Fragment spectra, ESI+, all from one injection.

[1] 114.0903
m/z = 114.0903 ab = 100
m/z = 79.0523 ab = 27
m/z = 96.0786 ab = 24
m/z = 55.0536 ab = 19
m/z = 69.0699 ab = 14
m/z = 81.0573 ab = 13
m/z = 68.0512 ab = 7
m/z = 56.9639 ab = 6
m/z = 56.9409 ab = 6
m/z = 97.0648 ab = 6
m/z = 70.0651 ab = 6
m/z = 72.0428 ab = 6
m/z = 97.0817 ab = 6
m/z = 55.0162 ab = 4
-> Composition C6H12NO+; not identified further. A better scan would help confirm this. It comes off at 6.0 min.

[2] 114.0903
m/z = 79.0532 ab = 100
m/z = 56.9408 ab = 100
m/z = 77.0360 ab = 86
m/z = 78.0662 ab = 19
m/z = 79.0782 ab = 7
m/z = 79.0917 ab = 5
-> Composition C6H12NO+; not identified further. Some main peaks are unassigned, so the spectrum may be mixed. It comes off at 6.0 min.

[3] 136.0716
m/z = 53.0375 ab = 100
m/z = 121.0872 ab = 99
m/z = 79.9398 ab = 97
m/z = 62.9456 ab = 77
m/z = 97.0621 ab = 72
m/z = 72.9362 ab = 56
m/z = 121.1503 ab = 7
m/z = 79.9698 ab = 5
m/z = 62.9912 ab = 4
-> Ion formula probably C6H11NNaO+. This ion alone may not settle the call. Some main peaks are unassigned, so the spectrum may be mixed. It comes off at 6.0 min.

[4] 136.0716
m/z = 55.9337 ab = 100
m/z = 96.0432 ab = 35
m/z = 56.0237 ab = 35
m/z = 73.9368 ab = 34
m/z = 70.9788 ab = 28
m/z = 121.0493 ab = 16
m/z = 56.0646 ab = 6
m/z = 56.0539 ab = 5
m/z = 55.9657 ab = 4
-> Ion formula probably C6H11NNaO+. This ion alone may not settle the call. Some main peaks are unassigned, so the spectrum may be mixed. It comes off at 6.0 min.

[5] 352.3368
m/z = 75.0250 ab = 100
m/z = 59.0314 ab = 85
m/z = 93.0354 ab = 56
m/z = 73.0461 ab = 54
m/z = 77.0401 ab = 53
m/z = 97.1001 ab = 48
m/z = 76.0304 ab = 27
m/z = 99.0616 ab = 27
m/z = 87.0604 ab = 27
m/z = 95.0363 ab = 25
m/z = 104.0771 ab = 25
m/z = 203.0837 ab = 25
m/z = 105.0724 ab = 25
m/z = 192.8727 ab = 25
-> Fragments with one fitting formula: 97.1001 C7H13+. Formula: undetermined. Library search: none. It comes off at 6.0 min.

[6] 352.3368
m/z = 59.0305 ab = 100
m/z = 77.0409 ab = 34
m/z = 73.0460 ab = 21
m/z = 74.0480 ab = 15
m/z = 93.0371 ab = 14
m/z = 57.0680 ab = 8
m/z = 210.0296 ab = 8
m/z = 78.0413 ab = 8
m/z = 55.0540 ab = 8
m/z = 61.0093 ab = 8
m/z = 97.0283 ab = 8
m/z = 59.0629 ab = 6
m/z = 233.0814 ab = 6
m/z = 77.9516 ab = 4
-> Fragments with one fitting formula: 97.0283 C5H5O2+, 55.0540 C4H7+. Formula: undetermined. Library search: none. It comes off at 6.0 min.

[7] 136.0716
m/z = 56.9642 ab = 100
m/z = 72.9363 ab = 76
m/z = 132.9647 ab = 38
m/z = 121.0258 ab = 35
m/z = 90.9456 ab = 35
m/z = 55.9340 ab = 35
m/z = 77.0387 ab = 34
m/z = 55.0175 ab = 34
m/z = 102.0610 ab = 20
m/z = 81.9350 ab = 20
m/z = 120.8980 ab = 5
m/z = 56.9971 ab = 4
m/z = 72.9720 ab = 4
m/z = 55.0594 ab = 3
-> Fragments with one fitting formula: 55.0175 C3H3O+. Formula: undetermined. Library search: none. It comes off at 6.1 min.

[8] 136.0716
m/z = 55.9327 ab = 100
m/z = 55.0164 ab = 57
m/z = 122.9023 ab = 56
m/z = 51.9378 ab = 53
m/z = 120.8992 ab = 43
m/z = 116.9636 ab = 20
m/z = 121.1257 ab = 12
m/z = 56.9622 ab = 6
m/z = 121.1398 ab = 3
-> Ion formula probably C6H11NNaO+. This ion alone may not settle the call. Some main peaks are unassigned, so the spectrum may be mixed. It comes off at 6.1 min.

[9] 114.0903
m/z = 114.0896 ab = 100 assignment = C6H12NO+ (precursor)
m/z = 55.0546 ab = 73 assignment = C4H7+ loss of C2H5NO
m/z = 69.0693 ab = 61 assignment = C5H9+ loss of CH3NO
m/z = 79.0530 ab = 47 assignment = C6H7+ loss of H2O + NH3
m/z = 67.0523 ab = 29
m/z = 55.0173 ab = 28 assignment = C3H3O+ loss of C3H9N
m/z = 72.9365 ab = 23
m/z = 56.0577 ab = 23
m/z = 71.0851 ab = 23 assignment = C5H11+ loss of HNCO
m/z = 68.0482 ab = 16 assignment = C4H6N+ loss of C2H6O
m/z = 80.0548 ab = 15
m/z = 94.0628 ab = 6
m/z = 68.0231 ab = 4
m/z = 55.0854 ab = 4
-> Composition C6H12NO+; not identified further. Confidence 0.99. It comes off at 6.1 min.
Candidates, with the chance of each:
  Leucine, CC(C)CC(N)C(=O)O as [M+H-H2O]+ (24%)
  Caprolactam, OC1=NCCCCC1 as [M+H]+ (12%)
  Cyclohexanone oxime, ON=C1CCCCC1 as [M+H]+ (3%)
  other (61%)

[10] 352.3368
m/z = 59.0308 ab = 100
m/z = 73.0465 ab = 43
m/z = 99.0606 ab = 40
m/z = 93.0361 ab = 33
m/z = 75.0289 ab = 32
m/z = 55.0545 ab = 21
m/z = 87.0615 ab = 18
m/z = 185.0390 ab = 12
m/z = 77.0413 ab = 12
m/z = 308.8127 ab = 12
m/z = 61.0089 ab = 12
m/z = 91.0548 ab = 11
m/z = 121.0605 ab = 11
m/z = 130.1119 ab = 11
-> Fragments with one fitting formula: 55.0545 C4H7+. Formula: undetermined. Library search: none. It comes off at 6.2 min.

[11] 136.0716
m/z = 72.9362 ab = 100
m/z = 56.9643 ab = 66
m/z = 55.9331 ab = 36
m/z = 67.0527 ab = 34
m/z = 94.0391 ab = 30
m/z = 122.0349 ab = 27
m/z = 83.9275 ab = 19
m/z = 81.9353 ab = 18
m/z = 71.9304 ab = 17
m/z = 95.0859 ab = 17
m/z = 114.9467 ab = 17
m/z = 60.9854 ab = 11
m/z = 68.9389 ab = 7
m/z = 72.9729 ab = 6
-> Ion formula probably C6H11NNaO+. This ion alone may not settle the call. Some main peaks are unassigned, so the spectrum may be mixed. It comes off at 6.2 min.

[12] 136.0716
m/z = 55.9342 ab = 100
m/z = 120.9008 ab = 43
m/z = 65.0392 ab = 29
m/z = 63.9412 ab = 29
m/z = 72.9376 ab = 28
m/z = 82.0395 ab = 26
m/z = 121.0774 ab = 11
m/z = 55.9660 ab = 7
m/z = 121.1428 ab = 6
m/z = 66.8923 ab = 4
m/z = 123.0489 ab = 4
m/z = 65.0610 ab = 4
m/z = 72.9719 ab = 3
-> Ion formula probably C6H11NNaO+. This ion alone may not settle the call. Some main peaks are unassigned, so the spectrum may be mixed. It comes off at 6.2 min.

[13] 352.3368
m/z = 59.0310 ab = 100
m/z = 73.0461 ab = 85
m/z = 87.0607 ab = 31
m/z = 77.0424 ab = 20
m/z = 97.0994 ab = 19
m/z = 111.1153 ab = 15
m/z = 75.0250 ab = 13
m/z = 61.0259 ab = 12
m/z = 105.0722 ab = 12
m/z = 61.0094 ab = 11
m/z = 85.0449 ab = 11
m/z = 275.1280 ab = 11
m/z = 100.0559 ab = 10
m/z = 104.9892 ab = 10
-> Fragments with one fitting formula: 111.1153 C8H15+, 97.0994 C7H13+. Formula: undetermined. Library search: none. It comes off at 6.2 min.

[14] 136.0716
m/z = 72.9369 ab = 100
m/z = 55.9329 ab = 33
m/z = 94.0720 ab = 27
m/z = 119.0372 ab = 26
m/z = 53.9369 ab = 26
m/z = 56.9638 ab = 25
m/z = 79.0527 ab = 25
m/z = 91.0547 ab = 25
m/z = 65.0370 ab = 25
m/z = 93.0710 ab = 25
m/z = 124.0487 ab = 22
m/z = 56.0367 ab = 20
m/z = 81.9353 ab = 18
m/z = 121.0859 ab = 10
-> Composition C6H11NNaO+; not identified further. This ion alone may not settle the call. Some main peaks are unassigned, so the spectrum may be mixed. It comes off at 6.3 min.

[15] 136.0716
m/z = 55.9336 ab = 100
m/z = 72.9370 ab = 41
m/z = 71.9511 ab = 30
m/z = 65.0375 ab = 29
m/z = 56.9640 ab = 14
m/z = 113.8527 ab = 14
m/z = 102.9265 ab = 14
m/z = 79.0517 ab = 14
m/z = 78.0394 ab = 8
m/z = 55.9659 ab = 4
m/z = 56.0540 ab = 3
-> Ion formula probably C6H11NNaO+. This ion alone may not settle the call. Some main peaks are unassigned, so the spectrum may be mixed. It comes off at 6.3 min.

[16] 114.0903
m/z = 96.0807 ab = 100 assignment = C6H10N+ loss of H2O
m/z = 79.0528 ab = 79 assignment = C6H7+ loss of H2O + NH3
m/z = 69.0693 ab = 67 assignment = C5H9+ loss of CH3NO
m/z = 114.0897 ab = 63 assignment = C6H12NO+ (precursor)
m/z = 72.9383 ab = 25
m/z = 71.9263 ab = 22
m/z = 60.9845 ab = 22
m/z = 70.0658 ab = 21
m/z = 67.0532 ab = 21 assignment = C5H7+ loss of CH5NO
m/z = 55.0524 ab = 21
m/z = 72.0785 ab = 21
m/z = 55.0852 ab = 10
m/z = 55.9323 ab = 8
m/z = 96.1210 ab = 7
-> Ion C6H12NO+, likely [M+H]+ of C6H11NO; structure open. Confidence 0.88. It comes off at 6.3 min.
Candidates, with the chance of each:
  Caprolactam, OC1=NCCCCC1 as [M+H]+ (11%)
  Leucine, CC(C)CC(N)C(=O)O as [M+H-H2O]+ (7%)
  6-oxa-8-azabicyclo[3.2.1]octane, C1CC2COC(C1)N2 as [M+H]+ (4%)
  other (78%)

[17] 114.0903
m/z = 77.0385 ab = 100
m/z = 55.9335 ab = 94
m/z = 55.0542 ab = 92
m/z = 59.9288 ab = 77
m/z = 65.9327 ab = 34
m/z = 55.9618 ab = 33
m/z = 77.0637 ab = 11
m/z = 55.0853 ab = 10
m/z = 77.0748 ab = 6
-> Ion formula probably C6H12NO+. Some main peaks are unassigned, so the spectrum may be mixed. It comes off at 6.3 min.

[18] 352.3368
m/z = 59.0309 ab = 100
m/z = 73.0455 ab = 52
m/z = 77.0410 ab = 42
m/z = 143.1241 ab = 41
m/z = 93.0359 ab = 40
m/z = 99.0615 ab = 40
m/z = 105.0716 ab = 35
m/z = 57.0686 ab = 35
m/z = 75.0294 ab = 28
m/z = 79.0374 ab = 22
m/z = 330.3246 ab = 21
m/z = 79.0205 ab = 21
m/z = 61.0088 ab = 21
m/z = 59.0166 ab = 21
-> Fragments with one fitting formula: 79.0374 C2H7O3+, 57.0686 C4H9+. Formula: undetermined. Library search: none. It comes off at 6.3 min.

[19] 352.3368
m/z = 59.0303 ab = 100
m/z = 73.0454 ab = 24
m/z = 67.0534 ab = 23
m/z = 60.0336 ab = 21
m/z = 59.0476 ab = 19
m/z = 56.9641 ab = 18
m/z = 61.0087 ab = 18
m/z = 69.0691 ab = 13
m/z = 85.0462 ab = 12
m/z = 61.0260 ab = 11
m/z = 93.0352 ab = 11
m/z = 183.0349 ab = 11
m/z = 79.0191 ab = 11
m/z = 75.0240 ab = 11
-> Fragments with one fitting formula: 69.0691 C5H9+, 67.0534 C5H7+, 59.0476 C3H7O+. Formula: undetermined. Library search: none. It comes off at 6.3 min.

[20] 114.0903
m/z = 114.0916 ab = 100 assignment = C6H12NO+ (precursor)
m/z = 55.0547 ab = 48 assignment = C4H7+ loss of C2H5NO
m/z = 96.0810 ab = 47 assignment = C6H10N+ loss of H2O
m/z = 60.9862 ab = 46
m/z = 72.0796 ab = 26 assignment = C4H10N+ loss of C2H2O
m/z = 53.0381 ab = 26 assignment = C4H5+ loss of C2H7NO
m/z = 81.0557 ab = 25
m/z = 55.9328 ab = 24
m/z = 69.0681 ab = 23
m/z = 80.9548 ab = 13
m/z = 97.0835 ab = 12
m/z = 72.9856 ab = 10
m/z = 55.0851 ab = 5
m/z = 61.0075 ab = 5
-> Ion C6H12NO+, likely [M+H]+ of C6H11NO; structure open. Confidence 0.89. It comes off at 6.4 min.
Candidates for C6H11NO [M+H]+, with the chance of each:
  Caprolactam, OC1=NCCCCC1 (30%)
  3,3-dimethyl-1,2-dihydropyrrol-2-ol, CC1(C)C=CNC1O (4%)
  other (66%)

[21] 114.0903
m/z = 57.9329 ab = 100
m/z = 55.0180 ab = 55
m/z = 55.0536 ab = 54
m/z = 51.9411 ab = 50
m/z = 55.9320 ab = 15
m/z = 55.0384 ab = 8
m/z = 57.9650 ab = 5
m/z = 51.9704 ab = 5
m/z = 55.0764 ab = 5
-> Composition C6H12NO+; not identified further. A better scan would help confirm this. Some main peaks are unassigned, so the spectrum may be mixed. It comes off at 6.4 min.

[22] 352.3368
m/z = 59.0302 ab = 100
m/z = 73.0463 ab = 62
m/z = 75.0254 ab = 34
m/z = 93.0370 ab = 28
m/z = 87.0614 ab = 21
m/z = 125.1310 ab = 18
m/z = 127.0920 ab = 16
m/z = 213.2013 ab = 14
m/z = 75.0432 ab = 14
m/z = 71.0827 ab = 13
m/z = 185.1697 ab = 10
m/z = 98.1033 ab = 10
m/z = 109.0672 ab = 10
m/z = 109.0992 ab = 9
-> Fragments with one fitting formula: 125.1310 C9H17+, 75.0432 C3H7O2+. Formula: undetermined. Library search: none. It comes off at 6.4 min.

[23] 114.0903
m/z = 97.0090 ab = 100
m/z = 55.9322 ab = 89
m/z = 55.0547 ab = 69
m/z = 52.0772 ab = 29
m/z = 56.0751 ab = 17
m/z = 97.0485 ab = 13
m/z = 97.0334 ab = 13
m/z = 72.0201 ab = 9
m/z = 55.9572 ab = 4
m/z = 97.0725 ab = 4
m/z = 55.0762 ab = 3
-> Ion formula probably C6H12NO+. Some main peaks are unassigned, so the spectrum may be mixed. It comes off at 6.5 min.

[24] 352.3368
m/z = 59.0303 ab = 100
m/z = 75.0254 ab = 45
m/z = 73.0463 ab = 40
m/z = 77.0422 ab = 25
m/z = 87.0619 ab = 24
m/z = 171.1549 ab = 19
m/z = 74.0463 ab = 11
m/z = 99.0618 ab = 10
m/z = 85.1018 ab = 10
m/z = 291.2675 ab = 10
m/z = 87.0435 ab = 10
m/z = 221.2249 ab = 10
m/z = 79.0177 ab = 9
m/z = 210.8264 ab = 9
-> Fragments with one fitting formula: 87.0435 C4H7O2+, 79.0177 C5H3O+. Formula: undetermined. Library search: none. It comes off at 6.5 min.

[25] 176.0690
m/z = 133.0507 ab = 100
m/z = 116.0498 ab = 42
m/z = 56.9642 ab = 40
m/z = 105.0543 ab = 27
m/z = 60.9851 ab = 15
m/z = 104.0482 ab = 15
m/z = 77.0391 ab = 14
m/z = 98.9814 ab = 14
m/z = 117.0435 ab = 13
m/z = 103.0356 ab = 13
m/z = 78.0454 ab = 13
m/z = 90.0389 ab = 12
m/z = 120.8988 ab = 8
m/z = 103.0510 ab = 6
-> Ion C10H10NO2+, likely [M+H]+ of C10H9NO2; structure open. It comes off at 6.5 min.

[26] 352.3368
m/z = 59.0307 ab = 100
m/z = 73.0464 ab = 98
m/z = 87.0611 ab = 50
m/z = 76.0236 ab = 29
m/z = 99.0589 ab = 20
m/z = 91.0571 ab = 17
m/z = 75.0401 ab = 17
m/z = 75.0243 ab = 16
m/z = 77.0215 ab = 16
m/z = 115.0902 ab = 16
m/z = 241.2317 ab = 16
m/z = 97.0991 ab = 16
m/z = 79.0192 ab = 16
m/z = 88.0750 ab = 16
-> Fragments with one fitting formula: 88.0750 C4H10NO+. Formula: undetermined. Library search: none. It comes off at 6.6 min.

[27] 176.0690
m/z = 133.0505 ab = 100 assignment = C8H7NO+•
m/z = 134.0552 ab = 34
m/z = 144.0423 ab = 33 assignment = C9H6NO+ loss of CH4O
m/z = 132.0436 ab = 21 assignment = C8H6NO+ loss of C2H4O
m/z = 116.0475 ab = 19 assignment = C8H6N+ loss of C2H4O2
m/z = 79.0494 ab = 16
m/z = 105.0679 ab = 14
m/z = 104.0473 ab = 14
m/z = 105.0544 ab = 12
m/z = 106.0397 ab = 12 assignment = C7H6O+•
m/z = 72.9356 ab = 11
m/z = 52.0303 ab = 11
m/z = 55.9329 ab = 11
m/z = 89.0356 ab = 8
-> Ion formula probably C10H10NO2+. Confidence 0.55. It comes off at 6.6 min.

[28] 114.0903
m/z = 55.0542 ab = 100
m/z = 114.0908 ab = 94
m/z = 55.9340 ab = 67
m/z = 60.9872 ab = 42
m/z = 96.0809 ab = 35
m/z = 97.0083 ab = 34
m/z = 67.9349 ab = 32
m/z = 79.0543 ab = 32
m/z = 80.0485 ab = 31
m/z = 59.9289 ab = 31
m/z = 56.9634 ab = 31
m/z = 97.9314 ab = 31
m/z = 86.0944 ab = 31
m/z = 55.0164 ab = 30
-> Ion C6H12NO+, likely [M+H]+ of C6H11NO; structure open. It comes off at 6.6 min.

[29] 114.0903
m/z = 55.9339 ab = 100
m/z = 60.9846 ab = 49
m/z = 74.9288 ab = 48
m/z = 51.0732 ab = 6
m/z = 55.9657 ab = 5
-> Ion formula probably C6H12NO+. Some main peaks are unassigned, so the spectrum may be mixed. It comes off at 6.6 min.

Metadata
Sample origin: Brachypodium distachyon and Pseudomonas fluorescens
Mass spectrometer: 6520 Quadrupole Time-of-Flight LC/MS
Material: plant growth solution
Strain: Bd21 and SBW25
Data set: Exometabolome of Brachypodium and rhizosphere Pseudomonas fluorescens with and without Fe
